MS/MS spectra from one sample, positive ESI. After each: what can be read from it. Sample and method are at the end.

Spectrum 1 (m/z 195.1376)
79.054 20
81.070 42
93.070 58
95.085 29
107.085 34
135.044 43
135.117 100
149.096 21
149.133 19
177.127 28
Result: Neutral losses: H2O to 177.127, CH2O2 to 149.133, C2H6O to 149.096, C2H4O2 to 135.117. Small ions: 149.133 C11H17+, 149.096 C10H13O+, 135.117 C10H15+, 107.085 C8H11+, 95.085 C7H11+, 93.070 C7H9+, 81.070 C6H9+, 79.054 C6H7+. Retention 3.0 min.

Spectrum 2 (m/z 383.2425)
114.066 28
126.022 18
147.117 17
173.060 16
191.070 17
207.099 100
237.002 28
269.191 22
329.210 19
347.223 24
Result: Composition C21H35O6+; not identified further. A better scan would help confirm this. Retention 3.1 min.

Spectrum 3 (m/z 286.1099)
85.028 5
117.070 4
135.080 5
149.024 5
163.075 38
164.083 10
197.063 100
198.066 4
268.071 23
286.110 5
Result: Ranked ion formulas (unconfirmed): C13H20NO4S+, score 0.60. If C13H20NO4S+: fragment formulas: 197.063 C10H13O2S+, 163.075 C10H11O2+, 149.024 C8H5O3+, 135.080 C9H11O+, 117.070 C9H9+, 85.028 C4H5O2+. Retention 3.1 min.

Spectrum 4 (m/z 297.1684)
61.040 72
93.070 58 C7H9+
117.070 31 C9H9+
135.080 31 C9H11O+
177.091 36 C11H13O2+
197.132 50 C15H17+
215.143 89 C15H19O+ (loss of CH6O4)
243.138 100 C16H19O2+ (loss of 3 H2O)
261.148 54 C16H21O3+ (loss of 2 H2O)
297.167 36 precursor
Result: Ion formula probably C16H25O5+. A better scan would help confirm this. Confidence 0.83. Retention 3.1 min.

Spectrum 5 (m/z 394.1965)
86.097 75 C5H12N+
120.081 68 C8H10N+
155.118 7 C8H15N2O+
166.086 21 C9H12NO2+
183.138 11 C11H19O2+
201.124 100 C9H17N2O3+
218.081 7 C12H12NO3+
229.119 14 C10H17N2O4+
235.108 54 C12H15N2O3+
263.102 8 C13H15N2O4+
Result: Tentatively Leu-Phe-Asp, CC(C)CC(N)C(=O)NC(Cc1ccccc1)C(=O)NC(CC(=O)O)C(=O)O or a related isomer (C19H27N3O6, [M+H]+). Confidence 0.52. Retention 3.1 min.

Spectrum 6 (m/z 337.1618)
81.070 5 C6H9+
89.060 33 C4H9O2+
114.066 5
133.086 14 C6H13O3+
147.117 4 C11H15+
177.112 6 C8H17O4+
195.065 6 C10H11O4+
301.143 7
319.154 27
337.163 100 precursor
Result: Ion formula probably C16H26NaO6+. Confidence 0.63. Retention 3.1 min.

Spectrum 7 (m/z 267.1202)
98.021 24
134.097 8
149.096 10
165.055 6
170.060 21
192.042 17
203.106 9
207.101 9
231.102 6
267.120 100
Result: Ion formula probably C12H20NaO5+. Another ion of the same compound would help confirm this. Retention 3.1 min.

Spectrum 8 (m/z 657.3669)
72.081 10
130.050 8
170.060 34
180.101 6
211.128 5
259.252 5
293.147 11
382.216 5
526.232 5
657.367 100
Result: Ion formula probably C28H58NaO15+. Another ion of the same compound would help confirm this. Retention 3.1 min.

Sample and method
Organism or sample type: Homo sapiens
Acquired on: Q Exactive
Preparation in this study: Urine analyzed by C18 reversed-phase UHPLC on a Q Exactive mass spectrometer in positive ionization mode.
Clinical group: type 1 diabetes
Material: urine
Method: C18 RP-UHPLC positive mode, Q Exactive
Data set: SEED Grants - - Urine
Keywords: GNPS, Urine, SEED Grants, Metabolomics
